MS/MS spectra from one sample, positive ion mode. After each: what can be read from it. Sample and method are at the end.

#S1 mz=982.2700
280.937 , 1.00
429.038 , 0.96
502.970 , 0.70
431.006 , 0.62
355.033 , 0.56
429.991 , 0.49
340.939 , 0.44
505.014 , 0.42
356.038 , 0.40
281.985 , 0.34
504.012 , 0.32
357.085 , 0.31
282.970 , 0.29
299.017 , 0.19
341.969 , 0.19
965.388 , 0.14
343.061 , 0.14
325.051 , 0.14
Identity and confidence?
Likely siloxane background ion. This scan alone may not settle the call. Retention 1478 s.

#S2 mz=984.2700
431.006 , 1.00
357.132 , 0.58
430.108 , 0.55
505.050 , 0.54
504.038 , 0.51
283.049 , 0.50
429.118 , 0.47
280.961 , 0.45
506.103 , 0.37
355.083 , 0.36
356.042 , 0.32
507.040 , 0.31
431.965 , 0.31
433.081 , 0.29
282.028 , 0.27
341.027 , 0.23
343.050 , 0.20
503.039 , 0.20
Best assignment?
Likely siloxane background ion. This scan alone may not settle the call. Retention 1481 s.

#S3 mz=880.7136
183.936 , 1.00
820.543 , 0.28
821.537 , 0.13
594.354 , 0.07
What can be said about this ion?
Best ion formula, uncertain: C52H99NO7P+. This scan alone may not settle the call. Some main peaks are unassigned, so the spectrum may be mixed. Retention 1487 s.

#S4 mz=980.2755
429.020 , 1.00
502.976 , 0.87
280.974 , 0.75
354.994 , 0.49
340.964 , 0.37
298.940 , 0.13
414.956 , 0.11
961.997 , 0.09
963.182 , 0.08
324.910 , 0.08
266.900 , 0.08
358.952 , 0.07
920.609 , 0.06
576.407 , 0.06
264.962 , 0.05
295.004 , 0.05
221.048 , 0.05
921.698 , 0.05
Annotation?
Likely siloxane background ion. This scan alone may not settle the call. Retention 1490 s.

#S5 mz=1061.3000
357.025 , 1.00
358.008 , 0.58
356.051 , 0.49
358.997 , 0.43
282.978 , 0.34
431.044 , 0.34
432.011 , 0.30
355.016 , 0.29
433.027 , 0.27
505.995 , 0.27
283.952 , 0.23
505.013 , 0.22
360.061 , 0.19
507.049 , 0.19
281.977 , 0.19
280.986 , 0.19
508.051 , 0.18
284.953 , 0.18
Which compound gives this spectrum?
Likely siloxane background ion. This scan alone may not settle the call. Retention 1501 s.

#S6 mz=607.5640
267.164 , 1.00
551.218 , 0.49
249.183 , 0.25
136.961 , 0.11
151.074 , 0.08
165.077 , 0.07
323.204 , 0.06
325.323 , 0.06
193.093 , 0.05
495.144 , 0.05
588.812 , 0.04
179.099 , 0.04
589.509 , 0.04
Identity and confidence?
Ion formula C39H75O4+; adduct and structure open. This scan alone may not settle the call. Retention 1502 s.

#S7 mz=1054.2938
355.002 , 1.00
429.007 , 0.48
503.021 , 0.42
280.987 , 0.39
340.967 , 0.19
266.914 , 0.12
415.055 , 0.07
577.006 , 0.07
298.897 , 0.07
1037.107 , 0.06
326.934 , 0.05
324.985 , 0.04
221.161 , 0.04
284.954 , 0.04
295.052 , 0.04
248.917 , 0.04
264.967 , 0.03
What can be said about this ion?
Likely siloxane background ion. This scan alone may not settle the call. Retention 1506 s.

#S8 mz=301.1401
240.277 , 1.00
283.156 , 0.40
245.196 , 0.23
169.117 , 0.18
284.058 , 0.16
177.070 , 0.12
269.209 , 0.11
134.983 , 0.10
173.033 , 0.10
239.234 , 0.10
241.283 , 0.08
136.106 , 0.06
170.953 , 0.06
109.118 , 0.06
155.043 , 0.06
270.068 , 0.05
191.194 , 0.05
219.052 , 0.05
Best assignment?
Ion formula C16H22NaO4+; adduct and structure open. This ion alone may not settle the call. Retention 1513 s.

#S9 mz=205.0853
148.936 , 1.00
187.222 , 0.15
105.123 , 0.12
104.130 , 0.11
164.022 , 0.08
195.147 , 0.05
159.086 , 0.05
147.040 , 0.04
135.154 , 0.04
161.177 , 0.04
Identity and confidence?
Best ion formula, uncertain: C12H13O3+. This scan alone may not settle the call. Some main peaks are unassigned, so the spectrum may be mixed. Retention 1515 s.

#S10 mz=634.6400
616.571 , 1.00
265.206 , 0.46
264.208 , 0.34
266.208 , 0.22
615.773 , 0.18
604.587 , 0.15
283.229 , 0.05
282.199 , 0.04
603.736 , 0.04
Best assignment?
Best ion formula, uncertain: C42H82NO2+. The selected precursor is its M+2 isotope peak. Retention 1517 s.

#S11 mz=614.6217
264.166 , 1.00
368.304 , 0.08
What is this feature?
Ion formula C42H80NO+; adduct and structure open. This scan alone may not settle the call. Some main peaks are unassigned, so the spectrum may be mixed. Retention 1520 s.

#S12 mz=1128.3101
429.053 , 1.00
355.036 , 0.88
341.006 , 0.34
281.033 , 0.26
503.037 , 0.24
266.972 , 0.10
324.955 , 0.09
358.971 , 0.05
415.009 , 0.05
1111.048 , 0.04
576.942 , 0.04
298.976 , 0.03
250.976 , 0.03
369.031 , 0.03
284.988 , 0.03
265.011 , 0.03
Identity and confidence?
Likely siloxane background ion. This scan alone may not settle the call. Retention 1522 s.

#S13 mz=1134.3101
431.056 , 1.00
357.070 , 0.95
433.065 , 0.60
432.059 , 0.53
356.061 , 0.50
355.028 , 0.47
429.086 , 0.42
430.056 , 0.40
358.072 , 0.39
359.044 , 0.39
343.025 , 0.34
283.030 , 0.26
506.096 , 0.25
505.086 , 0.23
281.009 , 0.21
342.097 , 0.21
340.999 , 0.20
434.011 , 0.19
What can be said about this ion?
Likely siloxane background ion. This scan alone may not settle the call. Retention 1526 s.

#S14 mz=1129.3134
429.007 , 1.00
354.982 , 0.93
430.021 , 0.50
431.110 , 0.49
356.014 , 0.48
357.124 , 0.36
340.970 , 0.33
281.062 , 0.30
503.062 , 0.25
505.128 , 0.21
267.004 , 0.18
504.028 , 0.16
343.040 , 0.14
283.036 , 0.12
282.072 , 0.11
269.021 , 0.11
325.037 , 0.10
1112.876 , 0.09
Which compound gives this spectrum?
Likely siloxane background ion. This scan alone may not settle the call. Retention 1532 s.

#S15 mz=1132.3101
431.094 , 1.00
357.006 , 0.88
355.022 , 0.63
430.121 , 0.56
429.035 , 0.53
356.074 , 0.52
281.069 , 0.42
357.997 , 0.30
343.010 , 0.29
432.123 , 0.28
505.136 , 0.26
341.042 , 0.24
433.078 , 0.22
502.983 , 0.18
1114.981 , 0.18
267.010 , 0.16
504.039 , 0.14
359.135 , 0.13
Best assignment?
Likely siloxane background ion. This scan alone may not settle the call. Retention 1533 s.

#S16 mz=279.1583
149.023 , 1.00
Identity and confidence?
C16H23O4+; most likely C16H22O4 as [M+H]+. No structure assigned. Retention 1536 s.
Candidates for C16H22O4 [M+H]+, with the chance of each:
Dibutyl phthalate, CCCCOC(=O)c1ccccc1C(=O)OCCCC (0.29)
Diisobutyl phthalate, CC(C)COC(=O)c1ccccc1C(=O)OCC(C)C (0.07)
Octyl hydrogen phthalate, CCCCCCCCOC(=O)c1ccccc1C(=O)O (0.07)
something else (0.57)
Peak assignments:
149.023: C8H5O3+

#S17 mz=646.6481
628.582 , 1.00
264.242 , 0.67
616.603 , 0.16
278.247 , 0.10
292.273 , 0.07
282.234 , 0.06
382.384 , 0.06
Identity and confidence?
Best ion formula, uncertain: C43H84NO2+. This scan alone may not settle the call. Some main peaks are unassigned, so the spectrum may be mixed. Retention 1540 s.

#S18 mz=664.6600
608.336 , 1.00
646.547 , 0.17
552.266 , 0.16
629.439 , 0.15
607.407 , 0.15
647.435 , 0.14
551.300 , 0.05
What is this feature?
Best ion formula, uncertain: C43H86NO3+. This scan alone may not settle the call. Some main peaks are unassigned, so the spectrum may be mixed. Retention 1541 s.

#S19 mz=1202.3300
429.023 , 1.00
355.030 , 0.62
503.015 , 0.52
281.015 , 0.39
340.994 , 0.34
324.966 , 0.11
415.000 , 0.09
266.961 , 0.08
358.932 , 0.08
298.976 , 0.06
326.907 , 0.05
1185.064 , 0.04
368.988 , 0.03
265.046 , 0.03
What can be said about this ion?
Likely siloxane background ion. This scan alone may not settle the call. Retention 1543 s.

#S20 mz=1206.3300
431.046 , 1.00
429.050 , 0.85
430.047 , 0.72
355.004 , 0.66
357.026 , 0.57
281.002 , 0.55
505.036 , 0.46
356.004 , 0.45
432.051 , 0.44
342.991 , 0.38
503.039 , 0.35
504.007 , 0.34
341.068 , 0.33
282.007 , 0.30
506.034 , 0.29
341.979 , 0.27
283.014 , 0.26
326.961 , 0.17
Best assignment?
Likely siloxane background ion. This scan alone may not settle the call. Retention 1543 s.

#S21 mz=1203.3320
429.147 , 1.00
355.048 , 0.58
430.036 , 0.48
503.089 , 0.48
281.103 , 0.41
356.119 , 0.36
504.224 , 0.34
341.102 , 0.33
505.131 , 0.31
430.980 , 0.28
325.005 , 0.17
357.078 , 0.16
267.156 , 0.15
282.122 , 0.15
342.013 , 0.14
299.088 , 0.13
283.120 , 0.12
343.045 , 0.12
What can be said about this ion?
Likely siloxane background ion. This scan alone may not settle the call. Retention 1551 s.

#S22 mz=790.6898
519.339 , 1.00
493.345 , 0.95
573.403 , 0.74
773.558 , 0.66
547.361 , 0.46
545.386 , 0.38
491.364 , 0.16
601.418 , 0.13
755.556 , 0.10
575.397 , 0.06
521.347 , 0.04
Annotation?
Ion formula C49H92NO6+; adduct and structure open. This scan alone may not settle the call. Some main peaks are unassigned, so the spectrum may be mixed. Retention 1559 s.

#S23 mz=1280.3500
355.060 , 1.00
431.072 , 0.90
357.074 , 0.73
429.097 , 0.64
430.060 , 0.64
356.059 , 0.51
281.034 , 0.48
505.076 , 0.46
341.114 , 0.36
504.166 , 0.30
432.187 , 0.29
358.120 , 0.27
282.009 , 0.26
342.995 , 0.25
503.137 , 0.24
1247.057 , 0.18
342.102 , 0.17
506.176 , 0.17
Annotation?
Likely siloxane background ion. This scan alone may not settle the call. Retention 1563 s.

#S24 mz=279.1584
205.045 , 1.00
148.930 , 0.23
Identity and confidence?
Ion formula C16H23O4+; adduct and structure open. This scan alone may not settle the call. Some main peaks are unassigned, so the spectrum may be mixed. Retention 1567 s.

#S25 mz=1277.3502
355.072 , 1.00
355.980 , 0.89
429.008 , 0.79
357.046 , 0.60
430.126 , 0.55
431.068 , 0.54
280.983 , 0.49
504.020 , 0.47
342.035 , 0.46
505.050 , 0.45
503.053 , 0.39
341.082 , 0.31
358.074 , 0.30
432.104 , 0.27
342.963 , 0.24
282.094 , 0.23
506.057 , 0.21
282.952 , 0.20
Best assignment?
Likely siloxane background ion. This scan alone may not settle the call. Retention 1569 s.

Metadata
Source: Homo sapiens
MS platform: LTQ Velos ETD
This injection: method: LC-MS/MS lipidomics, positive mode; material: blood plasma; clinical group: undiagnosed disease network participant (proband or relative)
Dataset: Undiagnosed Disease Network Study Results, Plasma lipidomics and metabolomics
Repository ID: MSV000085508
